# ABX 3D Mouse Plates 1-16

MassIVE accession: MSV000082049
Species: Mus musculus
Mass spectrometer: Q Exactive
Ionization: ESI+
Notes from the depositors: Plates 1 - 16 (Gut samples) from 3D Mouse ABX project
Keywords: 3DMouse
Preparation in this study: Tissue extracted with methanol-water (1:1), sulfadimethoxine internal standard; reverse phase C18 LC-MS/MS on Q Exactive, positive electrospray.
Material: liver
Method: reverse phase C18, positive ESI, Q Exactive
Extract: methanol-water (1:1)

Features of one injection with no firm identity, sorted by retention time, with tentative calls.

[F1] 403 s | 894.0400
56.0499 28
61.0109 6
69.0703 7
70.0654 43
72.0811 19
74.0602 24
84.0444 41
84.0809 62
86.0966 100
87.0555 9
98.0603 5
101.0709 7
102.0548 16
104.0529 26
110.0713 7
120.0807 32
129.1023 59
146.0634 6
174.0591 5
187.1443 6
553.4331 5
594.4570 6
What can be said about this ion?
Low-mass fragments fit 129.1023 C6H13N2O+, 120.0807 C8H10N+, 110.0713 C5H8N3+, 102.0548 C4H8NO2+, 101.0709 C4H9N2O+, 98.0603 C5H8NO+, 87.0555 C3H7N2O+, 86.0966 C5H12N+, 84.0809 C5H10N+, 84.0444 C4H6NO+, 74.0602 C3H8NO+, 72.0811 C4H10N+, 70.0654 C4H8N+, 69.0703 C5H9+, 56.0499 C3H6N+.

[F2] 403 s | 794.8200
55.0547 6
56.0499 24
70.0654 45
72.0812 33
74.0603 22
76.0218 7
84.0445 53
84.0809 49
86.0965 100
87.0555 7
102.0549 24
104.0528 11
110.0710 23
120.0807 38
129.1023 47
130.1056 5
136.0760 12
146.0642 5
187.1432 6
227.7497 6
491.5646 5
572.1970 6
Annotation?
Low-mass fragments fit 136.0760 C8H10NO+, 129.1023 C6H13N2O+, 120.0807 C8H10N+, 110.0710 C5H8N3+, 102.0549 C4H8NO2+, 87.0555 C3H7N2O+, 86.0965 C5H12N+, 84.0809 C5H10N+, 84.0445 C4H6NO+, 74.0603 C3H8NO+, 72.0812 C4H10N+, 70.0654 C4H8N+, 56.0499 C3H6N+, 55.0547 C4H7+.

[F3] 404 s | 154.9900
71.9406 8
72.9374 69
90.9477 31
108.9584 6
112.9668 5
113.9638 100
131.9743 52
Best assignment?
Reads as inorganic or metal-containing ion. Estimated probability 0.80.

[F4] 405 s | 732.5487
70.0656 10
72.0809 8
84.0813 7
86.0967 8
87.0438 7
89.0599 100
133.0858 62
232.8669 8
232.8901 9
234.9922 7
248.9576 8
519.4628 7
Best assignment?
Tentatively CCCCCCCCCCCCOCCOCCOCCOCCOCCOCCOCCOCCOCCOCCOCCOCCO or a related isomer (C36H74O13, [M+NH4]+). Estimated probability 0.55.
Fragment ions: 87.0438 C4H7O2+; 89.0599 C4H9O2+; 133.0858 C6H13O3+; 519.4628 C30H63O6+
Ranked candidates for C36H74O13 [M+NH4]+: CCCCCCCCCCCCOCCOCCOCCOCCOCCOCCOCCOCCOCCOCCOCCOCCO (55%); CCCCCCCCCCCCC(O)COCCOCCOCCOCCOCCOCCOCCOCCOCCOCCOCCO (3%); something else (42%)

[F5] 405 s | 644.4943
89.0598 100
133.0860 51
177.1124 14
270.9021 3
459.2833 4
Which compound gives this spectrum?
Likely formula C32H66O11 ([M+NH4]+, ion C32H70NO11+). Estimated probability 0.88.
Fragment ions: 89.0598 C4H9O2+; 133.0860 C6H13O3+; 177.1124 C8H17O4+
Ranked candidates for C32H66O11 [M+NH4]+: CCCCCCCCCCCCOCCOCCOCCOCCOCCOCCOCCOCCOCCOCCO (37%); CC(C)CC(C)CC(CC(C)C)OCCOCCOCCOCCOCCOCCOCCOCCOCCOCCO (6%); CCCCCCCCCCC(C)OCCOCCOCCOCCOCCOCCOCCOCCOCCOCCO (in silico) (4%); something else (53%)

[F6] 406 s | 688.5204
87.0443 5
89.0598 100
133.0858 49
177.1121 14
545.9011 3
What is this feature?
Likely formula C34H70O12 ([M+NH4]+, ion C34H74NO12+). Estimated probability 0.87.
Fragment ions: 87.0443 C4H7O2+; 89.0598 C4H9O2+; 133.0858 C6H13O3+; 177.1121 C8H17O4+
Ranked candidates for C34H70O12 [M+NH4]+: CCCCCCCCCCCCOCCOCCOCCOCCOCCOCCOCCOCCOCCOCCOCCO (36%); CCCCCCCCCCC(C)OCCOCCOCCOCCOCCOCCOCCOCCOCCOCCOCCO (in silico) (4%); something else (60%)

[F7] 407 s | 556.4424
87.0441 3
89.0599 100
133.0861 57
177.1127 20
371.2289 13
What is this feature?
[M+NH4]+ of C28H58O9; probably Octaethylene glycol monododecyl ether, CCCCCCCCCCCCOCCOCCOCCOCCOCCOCCOCCOCCO or a near isomer. Likely class: Organooxygen compounds. Estimated probability 0.75.
Fragment ions: 89.0599 C4H9O2+; 133.0861 C6H13O3+; 177.1127 C8H17O4+; 371.2289 C16H35O9+
Ranked candidates for C28H58O9 [M+NH4]+: Octaethylene glycol monododecyl ether, CCCCCCCCCCCCOCCOCCOCCOCCOCCOCCOCCOCCO (75%); something else (25%)

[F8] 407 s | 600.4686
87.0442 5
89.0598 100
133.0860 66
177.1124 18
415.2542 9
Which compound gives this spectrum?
[M+NH4]+ of C30H62O10; probably Polidocanol, CCCCCCCCCCCCOCCOCCOCCOCCOCCOCCOCCOCCOCCO or a near isomer. Estimated probability 0.86.
Fragment ions: 87.0442 C4H7O2+; 89.0598 C4H9O2+; 133.0860 C6H13O3+; 177.1124 C8H17O4+; 415.2542 C18H39O10+
Ranked candidates for C30H62O10 [M+NH4]+: Polidocanol, CCCCCCCCCCCCOCCOCCOCCOCCOCCOCCOCCOCCOCCO (86%); something else (14%)

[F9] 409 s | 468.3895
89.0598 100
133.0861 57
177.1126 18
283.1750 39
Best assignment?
Likely formula C24H50O7 ([M+NH4]+, ion C24H54NO7+). Estimated probability 0.84.
Fragment ions: 283.1750 C12H27O7+
Ranked candidates for C24H50O7 [M+NH4]+: Hexaethylene glycol monododecyl ether, CCCCCCCCCCCCOCCOCCOCCOCCOCCOCCO (38%); CCCCCCCCCCC(C)OCCOCCOCCOCCOCCOCCO (in silico) (5%); something else (57%)

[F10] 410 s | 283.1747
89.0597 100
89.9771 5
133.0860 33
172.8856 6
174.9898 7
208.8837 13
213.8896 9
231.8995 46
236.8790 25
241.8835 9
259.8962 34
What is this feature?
Low-mass fragments fit 133.0860 C6H13O3+, 89.0597 C4H9O2+.

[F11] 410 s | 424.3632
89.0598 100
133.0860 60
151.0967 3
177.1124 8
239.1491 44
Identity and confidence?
[M+NH4]+ of C22H46O6; probably Laureth-5, CCCCCCCCCCCCOCCOCCOCCOCCOCCO or a near isomer. Estimated probability 0.78.
Fragment ions: 239.1491 C10H23O6+
Ranked candidates for C22H46O6 [M+NH4]+: Laureth-5, CCCCCCCCCCCCOCCOCCOCCOCCOCCO (49%); CCCCCCCCCCC(C)OCCOCCOCCOCCOCCO (17%); CCCCCCCCCC(CC)OCCOCCOCCOCCOCCO (9%); CCCCCCCC(CCCC)OCCOCCOCCOCCOCCO (4%); something else (21%)

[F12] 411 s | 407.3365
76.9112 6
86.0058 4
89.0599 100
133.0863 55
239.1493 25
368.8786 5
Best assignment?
[M+H]+ of C22H46O6; probably Laureth-5, CCCCCCCCCCCCOCCOCCOCCOCCOCCO or a near isomer. Estimated probability 0.74.
Fragment ions: 239.1493 C10H23O6+
Ranked candidates for C22H46O6 [M+H]+: Laureth-5, CCCCCCCCCCCCOCCOCCOCCOCCOCCO (74%); something else (26%)

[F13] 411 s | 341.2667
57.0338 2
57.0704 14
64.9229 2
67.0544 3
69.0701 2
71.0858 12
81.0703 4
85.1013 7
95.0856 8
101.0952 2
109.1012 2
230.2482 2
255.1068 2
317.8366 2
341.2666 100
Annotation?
Low-mass fragments fit 109.1012 C8H13+, 95.0856 C7H11+, 85.1013 C6H13+, 81.0703 C6H9+, 71.0858 C5H11+, 69.0701 C5H9+, 67.0544 C5H7+, 57.0704 C4H9+, 57.0338 C3H5O+. Tentative formulas, best first: C18H38NaO4+ (76% of fragment height).

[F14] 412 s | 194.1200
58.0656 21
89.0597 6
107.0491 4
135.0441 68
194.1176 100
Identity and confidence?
Likely formula C11H15NO2 ([M+H]+, ion C11H16NO2+). Estimated probability 0.84.
Fragment ions: 58.0656 C3H8N+; 107.0491 C7H7O+ (C4H9NO lost); 135.0441 C8H7O2+ (C3H9N lost); 194.1176 precursor
Ranked candidates for C11H15NO2 [M+H]+: Butyl 4-aminobenzoate, CCCCOC(=O)c1ccc(N)cc1 (20%); pentyl pyridine-4-carboxylate, CCCCCOC(=O)c1ccncc1 (4%); something else (76%)

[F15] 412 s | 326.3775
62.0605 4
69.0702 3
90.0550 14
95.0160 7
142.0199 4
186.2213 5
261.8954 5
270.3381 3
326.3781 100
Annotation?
Ion formula probably C22H48N+.

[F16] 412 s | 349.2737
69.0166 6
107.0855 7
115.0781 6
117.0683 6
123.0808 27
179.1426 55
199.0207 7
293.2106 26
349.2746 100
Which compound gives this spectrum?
Likely formula C22H36O3 ([M+H]+, ion C22H37O3+). Estimated probability 0.81.
Fragment ions: 107.0855 C8H11+; 123.0808 C8H11O+; 179.1426 C12H19O+; 293.2106 C18H29O3+ (C4H8 lost); 349.2746 precursor
Ranked candidates for C22H36O3 [M+H]+: 12,15-Epoxy-13,14-dimethyleicosa-10,12,14-trienoic acid, CCCCCc1oc(C=CCCCCCCCCC(=O)O)c(C)c1C (38%); something else (62%)

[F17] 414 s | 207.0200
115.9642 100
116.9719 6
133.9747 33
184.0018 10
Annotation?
Reads as inorganic or metal-containing ion. This scan alone may not settle the call. Estimated probability 0.78.

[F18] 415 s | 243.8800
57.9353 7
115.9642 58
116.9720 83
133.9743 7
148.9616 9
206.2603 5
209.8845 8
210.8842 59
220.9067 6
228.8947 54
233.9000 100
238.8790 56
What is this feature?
Reads as inorganic or metal-containing ion. Estimated probability 0.80.

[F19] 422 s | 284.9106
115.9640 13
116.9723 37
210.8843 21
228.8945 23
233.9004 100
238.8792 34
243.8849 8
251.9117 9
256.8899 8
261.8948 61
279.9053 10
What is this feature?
Reads as inorganic or metal-containing ion. Estimated probability 0.80.

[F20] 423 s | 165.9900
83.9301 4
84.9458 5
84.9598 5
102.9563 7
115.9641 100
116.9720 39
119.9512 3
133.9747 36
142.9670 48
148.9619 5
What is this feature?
Reads as inorganic or metal-containing ion. Estimated probability 0.80.

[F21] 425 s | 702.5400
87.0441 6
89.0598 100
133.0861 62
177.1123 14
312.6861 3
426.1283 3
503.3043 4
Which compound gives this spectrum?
Likely formula C35H72O12 ([M+NH4]+, ion C35H76NO12+). Likely class: Organooxygen compounds. Estimated probability 0.86.
Fragment ions: 87.0441 C4H7O2+; 89.0598 C4H9O2+; 133.0861 C6H13O3+; 177.1123 C8H17O4+
Ranked candidates for C35H72O12 [M+NH4]+: CCCCCCCCCCCCCOCCOCCOCCOCCOCCOCCOCCOCCOCCOCCOCCO (46%); CC(C)CCCCCCCCCCOCCOCCOCCOCCOCCOCCOCCOCCOCCOCCOCCO (4%); something else (50%)

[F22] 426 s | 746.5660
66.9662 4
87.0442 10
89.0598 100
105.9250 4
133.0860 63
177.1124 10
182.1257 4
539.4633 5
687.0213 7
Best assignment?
Likely formula C37H76O13 ([M+NH4]+, ion C37H80NO13+). Estimated probability 0.88.
Fragment ions: 87.0442 C4H7O2+; 89.0598 C4H9O2+; 133.0860 C6H13O3+; 177.1124 C8H17O4+
Ranked candidates for C37H76O13 [M+NH4]+: CCCCCCCCCCCCCOCCOCCOCCOCCOCCOCCOCCOCCOCCOCCOCCOCCO (46%); CC(C)CCCCCCCCCCOCCOCCOCCOCCOCCOCCOCCOCCOCCOCCOCCOCCO (4%); something else (50%)
